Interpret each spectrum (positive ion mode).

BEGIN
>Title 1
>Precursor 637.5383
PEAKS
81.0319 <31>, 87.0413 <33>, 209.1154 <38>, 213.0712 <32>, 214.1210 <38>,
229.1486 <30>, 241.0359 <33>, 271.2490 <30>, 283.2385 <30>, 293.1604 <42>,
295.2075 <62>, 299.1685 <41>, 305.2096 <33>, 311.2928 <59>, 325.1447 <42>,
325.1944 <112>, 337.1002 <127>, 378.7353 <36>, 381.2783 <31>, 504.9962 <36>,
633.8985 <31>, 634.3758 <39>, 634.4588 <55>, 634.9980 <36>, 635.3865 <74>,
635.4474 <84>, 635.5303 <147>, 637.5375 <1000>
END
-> Reads as inorganic or metal-containing ion. This scan alone may not settle the call. Confidence 0.78. Retention time: 10.8 min.

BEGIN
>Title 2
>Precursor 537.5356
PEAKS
281.2960 <168> C18H37N2+, 282.2785 <1000> C18H36NO+, 283.2824 <181>, 299.2663 <27>, 299.3055 <198> C18H39N2O+,
300.3062 <47>, 311.3193 <21>, 491.9097 <22>, 537.5389 <329> C34H69N2O2+ precursor
END
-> Tentatively N-[2-(hexadecanoylamino)ethyl]hexadecanamide, CCCCCCCCCCCCCCCC(=O)NCCNC(=O)CCCCCCCCCCCCCCC or a related isomer (C34H68N2O2, [M+H]+). Confidence 0.67. Retention time: 10.4 min.
Ranked candidates for C34H68N2O2 [M+H]+: N-[2-(hexadecanoylamino)ethyl]hexadecanamide, CCCCCCCCCCCCCCCC(=O)NCCNC(=O)CCCCCCCCCCCCCCC, p=67% | not listed, p=33%

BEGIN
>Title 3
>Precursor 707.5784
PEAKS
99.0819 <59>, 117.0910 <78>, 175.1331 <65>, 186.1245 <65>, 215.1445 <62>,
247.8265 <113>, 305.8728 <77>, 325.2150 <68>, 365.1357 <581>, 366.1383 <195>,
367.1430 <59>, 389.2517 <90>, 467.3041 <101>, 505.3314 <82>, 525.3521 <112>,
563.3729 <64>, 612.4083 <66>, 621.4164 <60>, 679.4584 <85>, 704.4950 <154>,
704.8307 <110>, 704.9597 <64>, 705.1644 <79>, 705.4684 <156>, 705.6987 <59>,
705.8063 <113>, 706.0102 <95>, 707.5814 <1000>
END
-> Small ions: 117.0910 C6H13O2+. Retention time: 10.8 min.

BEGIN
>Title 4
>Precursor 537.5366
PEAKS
281.2944 <198> C18H37N2+, 282.2796 <1000> C18H36NO+, 283.2820 <201>, 284.2880 <32>, 299.3078 <231>,
300.3115 <30>, 537.5353 <477> C34H69N2O2+ precursor
END
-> Tentatively N-[2-(hexadecanoylamino)ethyl]hexadecanamide, CCCCCCCCCCCCCCCC(=O)NCCNC(=O)CCCCCCCCCCCCCCC or a related isomer (C34H68N2O2, [M+H]+). Likely class: Fatty Acyls. Confidence 0.68. Retention time: 10.4 min.
Ranked candidates for C34H68N2O2 [M+H]+: N-[2-(hexadecanoylamino)ethyl]hexadecanamide, CCCCCCCCCCCCCCCC(=O)NCCNC(=O)CCCCCCCCCCCCCCC, p=68% | not listed, p=32%

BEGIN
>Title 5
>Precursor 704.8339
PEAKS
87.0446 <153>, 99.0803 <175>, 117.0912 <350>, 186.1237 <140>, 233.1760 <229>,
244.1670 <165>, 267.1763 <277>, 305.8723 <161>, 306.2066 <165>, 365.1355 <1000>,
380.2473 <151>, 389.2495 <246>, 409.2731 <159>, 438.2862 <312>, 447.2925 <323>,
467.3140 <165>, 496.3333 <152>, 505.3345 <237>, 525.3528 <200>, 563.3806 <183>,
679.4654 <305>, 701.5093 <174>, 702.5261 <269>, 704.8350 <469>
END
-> Small ions: 117.0912 C6H13O2+, 87.0446 C4H7O2+. Retention time: 10.5 min.

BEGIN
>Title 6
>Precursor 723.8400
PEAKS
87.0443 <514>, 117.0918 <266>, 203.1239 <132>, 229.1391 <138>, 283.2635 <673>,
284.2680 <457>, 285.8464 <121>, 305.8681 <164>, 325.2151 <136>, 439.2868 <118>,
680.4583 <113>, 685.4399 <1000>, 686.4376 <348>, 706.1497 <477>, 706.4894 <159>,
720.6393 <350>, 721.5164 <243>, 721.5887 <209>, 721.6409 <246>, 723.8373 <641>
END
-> Small ions: 117.0918 C6H13O2+, 87.0443 C4H7O2+. Retention time: 10.7 min.

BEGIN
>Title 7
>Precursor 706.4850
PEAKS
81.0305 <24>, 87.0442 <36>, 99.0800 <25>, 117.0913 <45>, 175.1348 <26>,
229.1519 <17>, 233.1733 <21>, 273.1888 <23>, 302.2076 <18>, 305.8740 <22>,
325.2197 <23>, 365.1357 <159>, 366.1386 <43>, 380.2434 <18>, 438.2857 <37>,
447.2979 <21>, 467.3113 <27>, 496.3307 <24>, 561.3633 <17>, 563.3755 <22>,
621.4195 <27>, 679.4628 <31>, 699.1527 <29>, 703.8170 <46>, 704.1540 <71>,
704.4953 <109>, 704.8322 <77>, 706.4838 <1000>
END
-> Small ions: 117.0913 C6H13O2+, 87.0442 C4H7O2+. Retention time: 10.5 min.

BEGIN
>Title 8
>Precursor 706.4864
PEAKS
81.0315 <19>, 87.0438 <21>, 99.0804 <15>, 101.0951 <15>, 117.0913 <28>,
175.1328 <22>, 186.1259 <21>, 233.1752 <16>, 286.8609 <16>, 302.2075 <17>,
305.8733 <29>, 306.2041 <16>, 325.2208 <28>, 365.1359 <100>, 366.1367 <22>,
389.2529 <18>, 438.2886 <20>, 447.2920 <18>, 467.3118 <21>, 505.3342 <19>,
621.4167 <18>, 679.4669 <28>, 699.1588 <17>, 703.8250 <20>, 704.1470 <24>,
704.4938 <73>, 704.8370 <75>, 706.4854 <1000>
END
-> Small ions: 117.0913 C6H13O2+, 99.0804 C6H11O+, 87.0438 C4H7O2+. Retention time: 10.5 min.

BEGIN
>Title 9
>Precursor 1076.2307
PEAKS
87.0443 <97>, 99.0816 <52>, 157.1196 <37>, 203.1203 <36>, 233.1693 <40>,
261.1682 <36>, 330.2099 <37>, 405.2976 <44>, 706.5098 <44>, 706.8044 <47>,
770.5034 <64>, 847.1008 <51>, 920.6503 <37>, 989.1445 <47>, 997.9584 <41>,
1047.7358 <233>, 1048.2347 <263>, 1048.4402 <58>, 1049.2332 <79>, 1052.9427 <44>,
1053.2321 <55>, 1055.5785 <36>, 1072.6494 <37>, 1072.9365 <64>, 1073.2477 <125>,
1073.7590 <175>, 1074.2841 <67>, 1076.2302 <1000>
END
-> Precursor loses CO to 1048.2347. Small ions: 87.0443 C4H7O2+. Retention time: 10.7 min.

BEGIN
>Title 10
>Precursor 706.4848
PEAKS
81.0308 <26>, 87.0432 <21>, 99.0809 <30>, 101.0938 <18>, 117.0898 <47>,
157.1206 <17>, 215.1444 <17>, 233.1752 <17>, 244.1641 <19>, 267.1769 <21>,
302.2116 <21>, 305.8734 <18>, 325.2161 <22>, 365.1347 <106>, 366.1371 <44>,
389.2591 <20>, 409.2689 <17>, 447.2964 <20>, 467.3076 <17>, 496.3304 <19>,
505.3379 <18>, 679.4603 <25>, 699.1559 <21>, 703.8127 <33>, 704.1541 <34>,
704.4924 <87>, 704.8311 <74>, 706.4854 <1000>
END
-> Small ions: 99.0809 C6H11O+, 87.0432 C4H7O2+. Retention time: 10.5 min.

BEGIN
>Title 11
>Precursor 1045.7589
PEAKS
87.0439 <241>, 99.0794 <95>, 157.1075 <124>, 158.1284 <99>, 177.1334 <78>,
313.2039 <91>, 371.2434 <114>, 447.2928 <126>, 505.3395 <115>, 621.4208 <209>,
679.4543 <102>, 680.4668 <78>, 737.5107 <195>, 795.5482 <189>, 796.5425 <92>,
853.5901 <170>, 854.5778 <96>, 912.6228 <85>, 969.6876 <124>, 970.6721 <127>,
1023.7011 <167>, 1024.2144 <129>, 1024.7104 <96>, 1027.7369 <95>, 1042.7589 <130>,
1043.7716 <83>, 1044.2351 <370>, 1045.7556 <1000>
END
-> Small ions: 158.1284 C7H16N3O+, 157.1075 C6H13N4O+, 87.0439 C4H7O2+. Retention time: 10.5 min.

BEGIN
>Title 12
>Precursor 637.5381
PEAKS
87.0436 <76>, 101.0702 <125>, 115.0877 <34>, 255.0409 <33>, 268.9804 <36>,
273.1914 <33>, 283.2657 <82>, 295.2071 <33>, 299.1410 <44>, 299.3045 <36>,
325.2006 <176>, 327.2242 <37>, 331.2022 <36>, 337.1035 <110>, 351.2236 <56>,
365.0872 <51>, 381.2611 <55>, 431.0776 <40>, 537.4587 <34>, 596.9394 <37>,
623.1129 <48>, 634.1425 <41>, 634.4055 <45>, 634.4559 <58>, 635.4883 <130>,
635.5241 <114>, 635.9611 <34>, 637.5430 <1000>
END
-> Reads as inorganic or metal-containing ion. This scan alone may not settle the call. Confidence 0.78. Retention time: 10.8 min.

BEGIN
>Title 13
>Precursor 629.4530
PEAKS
87.0434 <51> C4H7O2+, 99.1142 <42>, 133.0975 <53> C5H13N2O2+, 147.1178 <51>, 149.1322 <42> C11H17+,
162.1328 <47>, 189.1542 <44>, 233.0765 <745> C8H13N2O6+, 243.1844 <42> C16H23N2+, 247.0887 <51>,
252.8827 <44>, 260.0884 <45>, 275.2724 <72> C20H35+, 283.2583 <100>, 288.9341 <42>,
289.1808 <50> C18H25O3+, 322.2103 <47>, 337.0955 <64>, 343.2183 <65> C24H27N2+, 397.3895 <56>,
423.3711 <50> C29H47N2+, 559.3997 <44> C34H55O6+ (loss of C3H6N2), 561.3361 <62>, 626.4167 <50>, 626.5478 <50>,
627.5175 <84>, 627.5840 <44>, 629.4478 <1000> C37H61N2O6+ precursor
END
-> Best ion formula, uncertain: C37H61N2O6+. This scan alone may not settle the call. Confidence 0.78. Retention time: 10.8 min.

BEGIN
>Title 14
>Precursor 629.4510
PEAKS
151.1530 <52>, 161.1273 <71> C7H17N2O2+, 184.8880 <45>, 215.1391 <62> C10H19N2O3+, 228.1413 <59>,
233.0753 <642> C8H13N2O6+, 234.0796 <228>, 235.0911 <75> C8H15N2O6+, 255.2128 <50>, 283.2672 <194>,
284.2700 <53>, 293.2012 <48> C20H25N2+, 325.1953 <96> C25H25+, 355.0800 <80>, 356.3265 <46>,
365.1104 <46>, 397.3846 <70> C29H49+, 398.3955 <73>, 417.2377 <53> C23H33N2O5+, 560.5352 <66>,
586.5764 <68>, 587.0054 <64>, 625.2563 <57>, 626.2700 <62>, 626.3214 <86>,
626.4401 <112>, 627.4801 <84>, 629.4481 <1000> C37H61N2O6+ precursor
END
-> Best ion formula, uncertain: C37H61N2O6+. This scan alone may not settle the call. Confidence 0.77. Retention time: 10.8 min.

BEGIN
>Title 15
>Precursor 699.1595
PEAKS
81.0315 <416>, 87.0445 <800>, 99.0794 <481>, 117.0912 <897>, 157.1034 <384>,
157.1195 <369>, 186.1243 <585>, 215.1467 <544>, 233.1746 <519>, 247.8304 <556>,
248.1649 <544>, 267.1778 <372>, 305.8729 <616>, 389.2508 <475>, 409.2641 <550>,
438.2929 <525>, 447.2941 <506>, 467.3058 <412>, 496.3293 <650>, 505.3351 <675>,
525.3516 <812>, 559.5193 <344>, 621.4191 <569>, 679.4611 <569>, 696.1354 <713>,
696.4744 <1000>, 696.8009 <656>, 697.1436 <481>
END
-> Small ions: 117.0912 C6H13O2+, 87.0445 C4H7O2+. Retention time: 10.5 min.

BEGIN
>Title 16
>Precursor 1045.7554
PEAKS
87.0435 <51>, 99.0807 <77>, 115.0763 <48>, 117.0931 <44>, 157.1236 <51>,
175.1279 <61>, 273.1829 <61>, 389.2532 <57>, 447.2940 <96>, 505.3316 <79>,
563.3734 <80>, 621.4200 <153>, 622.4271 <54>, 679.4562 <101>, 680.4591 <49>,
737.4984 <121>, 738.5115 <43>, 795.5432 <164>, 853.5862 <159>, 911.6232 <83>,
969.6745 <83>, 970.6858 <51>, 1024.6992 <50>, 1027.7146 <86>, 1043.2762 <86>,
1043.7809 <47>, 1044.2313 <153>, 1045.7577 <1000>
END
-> Small ions: 99.0807 C6H11O+, 87.0435 C4H7O2+. Retention time: 10.6 min.

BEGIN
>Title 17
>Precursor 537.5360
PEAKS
281.2961 <142> C18H37N2+, 282.2797 <1000> C18H36NO+, 283.2825 <156>, 299.3052 <207> C18H39N2O+, 300.3092 <35>,
537.5366 <442> C34H69N2O2+ precursor
END
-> Tentatively N-[2-(hexadecanoylamino)ethyl]hexadecanamide, CCCCCCCCCCCCCCCC(=O)NCCNC(=O)CCCCCCCCCCCCCCC or a related isomer (C34H68N2O2, [M+H]+). Likely class: Fatty Acyls. Confidence 0.68. Retention time: 10.5 min.
Ranked candidates for C34H68N2O2 [M+H]+: N-[2-(hexadecanoylamino)ethyl]hexadecanamide, CCCCCCCCCCCCCCCC(=O)NCCNC(=O)CCCCCCCCCCCCCCC, p=68% | not listed, p=32%

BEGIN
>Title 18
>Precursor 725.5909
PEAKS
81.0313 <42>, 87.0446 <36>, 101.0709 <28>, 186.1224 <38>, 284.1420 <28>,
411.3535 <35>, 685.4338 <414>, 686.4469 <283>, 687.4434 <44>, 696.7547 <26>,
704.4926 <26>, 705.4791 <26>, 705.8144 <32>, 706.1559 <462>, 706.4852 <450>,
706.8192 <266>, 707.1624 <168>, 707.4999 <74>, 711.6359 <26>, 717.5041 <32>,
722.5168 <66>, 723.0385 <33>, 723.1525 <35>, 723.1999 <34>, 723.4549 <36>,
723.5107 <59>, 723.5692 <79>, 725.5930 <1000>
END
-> Small ions: 101.0709 C4H9N2O+, 87.0446 C4H7O2+. Retention time: 10.6 min.

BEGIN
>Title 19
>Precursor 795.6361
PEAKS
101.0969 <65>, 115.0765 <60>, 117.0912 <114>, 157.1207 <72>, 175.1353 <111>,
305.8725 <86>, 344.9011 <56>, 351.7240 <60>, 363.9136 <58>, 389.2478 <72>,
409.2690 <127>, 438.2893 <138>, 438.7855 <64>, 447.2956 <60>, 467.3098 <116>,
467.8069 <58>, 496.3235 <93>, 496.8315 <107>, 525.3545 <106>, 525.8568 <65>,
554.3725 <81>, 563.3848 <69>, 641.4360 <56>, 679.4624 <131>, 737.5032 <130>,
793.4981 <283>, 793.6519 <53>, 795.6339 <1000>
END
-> Small ions: 117.0912 C6H13O2+, 101.0969 C6H13O+. Retention time: 10.6 min.

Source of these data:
Species: Homo sapiens
Acquired on: maXis
Study design: Stool samples from people who do or do not consume fermented foods were analysed by untargeted LC-MS/MS to find metabolites linked to fermented food consumption. Samples come from a 4-week longitudinal cohort.
Material: feces
Dataset: Danone fermentation study
MassIVE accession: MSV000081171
